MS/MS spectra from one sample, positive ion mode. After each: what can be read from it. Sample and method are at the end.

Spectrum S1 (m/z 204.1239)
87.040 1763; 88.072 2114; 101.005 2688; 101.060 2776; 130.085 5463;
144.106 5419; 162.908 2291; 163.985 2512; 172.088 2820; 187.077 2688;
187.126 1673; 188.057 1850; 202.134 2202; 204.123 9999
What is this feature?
Best ion formula, uncertain: C9H18NO4+. Much of the strong signal is not assigned to this ion. RT 9.6 min.

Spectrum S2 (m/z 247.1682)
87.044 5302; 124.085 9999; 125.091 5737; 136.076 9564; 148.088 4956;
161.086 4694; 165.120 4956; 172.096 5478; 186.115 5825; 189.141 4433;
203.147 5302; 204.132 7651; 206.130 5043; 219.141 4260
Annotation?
Best ion formula, uncertain: C12H19N6+. The call may need more than this one scan. Much of the strong signal is not assigned to this ion. RT 9.6 min.

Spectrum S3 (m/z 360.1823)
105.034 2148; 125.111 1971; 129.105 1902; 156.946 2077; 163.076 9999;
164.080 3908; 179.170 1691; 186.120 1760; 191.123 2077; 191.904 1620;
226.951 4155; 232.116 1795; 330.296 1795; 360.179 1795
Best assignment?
The ion is C20H26NO5+. A better scan would help confirm this. Much of the strong signal is not assigned to this ion. RT 9.6 min.

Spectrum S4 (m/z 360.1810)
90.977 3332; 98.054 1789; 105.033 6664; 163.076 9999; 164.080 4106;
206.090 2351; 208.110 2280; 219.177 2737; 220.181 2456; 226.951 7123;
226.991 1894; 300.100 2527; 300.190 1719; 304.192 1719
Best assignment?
Best ion formula, uncertain: C20H26NO5+. Much of the strong signal is not assigned to this ion. RT 9.6 min.

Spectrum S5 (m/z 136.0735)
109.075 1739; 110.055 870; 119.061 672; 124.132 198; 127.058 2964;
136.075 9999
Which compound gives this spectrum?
Best ion formula, uncertain: C6H11NNaO+. This ion alone may not settle the call. RT 9.7 min.

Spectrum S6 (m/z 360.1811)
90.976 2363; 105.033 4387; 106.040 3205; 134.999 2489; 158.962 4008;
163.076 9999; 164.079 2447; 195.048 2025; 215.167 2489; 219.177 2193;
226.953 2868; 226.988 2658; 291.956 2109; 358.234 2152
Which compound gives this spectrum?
Best ion formula, uncertain: C20H26NO5+. Much of the strong signal is not assigned to this ion. RT 9.7 min.

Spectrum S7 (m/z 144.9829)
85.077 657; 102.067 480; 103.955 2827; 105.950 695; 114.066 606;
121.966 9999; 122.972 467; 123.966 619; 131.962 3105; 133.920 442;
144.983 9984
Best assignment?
Reads as iron adduct ion (FeC3H7NO2+). A better scan would help confirm this. Confidence 0.93. RT 9.7 min.

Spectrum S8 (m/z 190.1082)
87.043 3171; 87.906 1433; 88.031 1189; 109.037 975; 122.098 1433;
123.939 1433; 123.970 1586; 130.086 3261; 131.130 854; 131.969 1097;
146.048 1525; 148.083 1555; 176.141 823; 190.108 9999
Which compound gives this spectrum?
The ion is C8H16NO4+. A better scan would help confirm this. RT 9.8 min.

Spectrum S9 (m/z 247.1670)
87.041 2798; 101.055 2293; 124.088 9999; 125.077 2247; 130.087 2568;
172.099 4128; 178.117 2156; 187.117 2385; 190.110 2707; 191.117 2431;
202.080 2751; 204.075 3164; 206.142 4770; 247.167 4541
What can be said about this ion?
Best ion formula, uncertain: C12H19N6+. The call may need more than this one scan. RT 9.8 min.

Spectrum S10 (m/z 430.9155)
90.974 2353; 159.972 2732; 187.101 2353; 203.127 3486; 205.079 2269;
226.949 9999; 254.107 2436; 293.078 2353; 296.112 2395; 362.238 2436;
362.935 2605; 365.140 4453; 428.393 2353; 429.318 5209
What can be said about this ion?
Reads as inorganic or metal-containing ion. A better scan would help confirm this. Confidence 0.65. RT 9.8 min.

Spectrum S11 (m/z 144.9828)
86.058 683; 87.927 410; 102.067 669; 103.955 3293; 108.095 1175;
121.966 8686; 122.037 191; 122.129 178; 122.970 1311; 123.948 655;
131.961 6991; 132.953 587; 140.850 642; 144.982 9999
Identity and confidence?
Reads as iron adduct ion (FeC3H7NO2+). A better scan would help confirm this. Confidence 0.93. RT 9.8 min.

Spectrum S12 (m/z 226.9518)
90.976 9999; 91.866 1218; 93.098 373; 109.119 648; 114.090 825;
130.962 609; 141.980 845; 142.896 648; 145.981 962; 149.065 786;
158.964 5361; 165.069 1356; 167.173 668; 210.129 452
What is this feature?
Reads as salt cluster ion (C3HO4F3Na3+). A better scan would help confirm this. Confidence 0.95. RT 9.8 min.

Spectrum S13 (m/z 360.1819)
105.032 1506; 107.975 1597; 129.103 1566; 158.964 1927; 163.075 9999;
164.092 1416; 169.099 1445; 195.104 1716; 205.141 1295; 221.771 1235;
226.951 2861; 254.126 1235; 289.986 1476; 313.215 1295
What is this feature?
Best ion formula, uncertain: C20H26NO5+. A better scan would help confirm this. RT 9.8 min.

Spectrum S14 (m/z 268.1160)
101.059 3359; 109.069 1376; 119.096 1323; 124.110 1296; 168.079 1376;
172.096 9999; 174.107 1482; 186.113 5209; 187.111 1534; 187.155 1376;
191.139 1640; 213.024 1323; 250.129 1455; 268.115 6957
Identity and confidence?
C11H19NNaO5+; most likely C11H19NO5 as [M+Na]+. No structure assigned. A better scan would help confirm this. Confidence 0.84. RT 9.8 min.
Structure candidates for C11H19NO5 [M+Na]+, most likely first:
  CCC(=O)OCCN(CCOC(C)=O)C(C)=O (in silico): 0.09
  2-[formyl(2-propanoyloxyethyl)amino]ethyl propanoate, CCC(=O)OCCN(C=O)CCOC(=O)CC: 0.08
  none of these: 0.83
Annotated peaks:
  268.115 = C11H19NNaO5+ precursor
  186.113 = C9H16NO3+ loss of C2H3NaO2
  124.110 = C6H15NNa+ loss of C5H4O5
  101.059 = C5H9O2+ loss of C6H10NNaO3

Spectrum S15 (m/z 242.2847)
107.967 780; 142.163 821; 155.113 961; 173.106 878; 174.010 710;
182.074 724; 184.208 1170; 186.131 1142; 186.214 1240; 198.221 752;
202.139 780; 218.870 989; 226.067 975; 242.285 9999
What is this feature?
Best ion formula, uncertain: C16H36N+. RT 9.9 min.

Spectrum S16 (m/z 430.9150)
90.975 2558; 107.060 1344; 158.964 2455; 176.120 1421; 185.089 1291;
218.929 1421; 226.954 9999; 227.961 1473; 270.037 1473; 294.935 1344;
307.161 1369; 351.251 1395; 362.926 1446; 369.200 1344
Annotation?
Reads as inorganic or metal-containing ion. A better scan would help confirm this. Confidence 0.78. RT 9.9 min.

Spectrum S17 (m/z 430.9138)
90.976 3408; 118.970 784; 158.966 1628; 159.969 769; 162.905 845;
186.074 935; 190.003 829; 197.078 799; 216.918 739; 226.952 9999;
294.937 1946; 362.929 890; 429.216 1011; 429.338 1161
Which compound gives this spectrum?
Reads as inorganic or metal-containing ion. A better scan would help confirm this. Confidence 0.72. RT 9.9 min.

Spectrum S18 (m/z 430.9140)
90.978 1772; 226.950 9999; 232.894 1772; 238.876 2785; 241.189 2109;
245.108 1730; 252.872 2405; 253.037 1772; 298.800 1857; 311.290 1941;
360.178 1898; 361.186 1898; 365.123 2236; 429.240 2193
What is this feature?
Reads as inorganic or metal-containing ion. A better scan would help confirm this. Confidence 0.70. RT 10.0 min.

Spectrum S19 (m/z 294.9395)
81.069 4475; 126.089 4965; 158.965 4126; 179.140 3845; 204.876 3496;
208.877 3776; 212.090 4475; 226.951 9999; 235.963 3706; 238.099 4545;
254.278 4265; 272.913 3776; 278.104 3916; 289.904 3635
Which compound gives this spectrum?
Reads as inorganic or metal-containing ion. A better scan would help confirm this. Confidence 0.78. RT 10.0 min.

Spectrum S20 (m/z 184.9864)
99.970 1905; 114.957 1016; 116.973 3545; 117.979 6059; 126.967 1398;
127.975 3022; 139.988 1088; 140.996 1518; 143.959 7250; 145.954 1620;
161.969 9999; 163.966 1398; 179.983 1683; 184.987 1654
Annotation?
Reads as inorganic or metal-containing ion. Confidence 0.80. RT 10.0 min.

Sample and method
Species: Homo sapiens
Mass spectrometer: maXis (Bruker Daltonics maXis series)
Preparation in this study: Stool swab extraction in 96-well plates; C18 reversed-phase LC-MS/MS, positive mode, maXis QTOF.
Material: human stool
Data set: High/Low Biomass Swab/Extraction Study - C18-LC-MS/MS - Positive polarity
